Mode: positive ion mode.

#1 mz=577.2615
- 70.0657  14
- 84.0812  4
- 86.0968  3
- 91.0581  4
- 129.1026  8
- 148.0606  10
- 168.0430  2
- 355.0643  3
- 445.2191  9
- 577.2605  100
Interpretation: Fragments with one fitting formula: 129.1026 C6H13N2O+, 86.0968 C5H12N+, 84.0812 C5H10N+, 70.0657 C4H8N+. Formula candidates: C26H37N6O9+ 0.18. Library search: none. It comes off at 2.0 min.

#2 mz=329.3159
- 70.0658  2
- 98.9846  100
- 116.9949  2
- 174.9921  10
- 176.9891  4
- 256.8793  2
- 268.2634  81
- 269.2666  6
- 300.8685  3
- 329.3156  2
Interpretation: Ion C19H41N2O2+, likely [M+H]+ of C19H40N2O2; structure open. Some main peaks are unassigned, so the spectrum may be mixed. It comes off at 2.2 min.

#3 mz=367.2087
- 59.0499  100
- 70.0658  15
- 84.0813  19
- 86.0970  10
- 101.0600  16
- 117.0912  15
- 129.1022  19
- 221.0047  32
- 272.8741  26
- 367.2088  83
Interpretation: Fragments with one fitting formula: 129.1022 C6H13N2O+, 117.0912 C6H13O2+, 101.0600 C5H9O2+, 86.0970 C5H12N+, 84.0813 C5H10N+, 70.0658 C4H8N+. No formula scored well. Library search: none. It comes off at 2.0 min.

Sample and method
Sample origin: Bathymodiolus azoricus
Acquired on: Q Exactive
Preparation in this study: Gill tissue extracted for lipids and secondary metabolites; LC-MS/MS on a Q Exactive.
Material: gill tissue
Project: Bathymodiolus comp
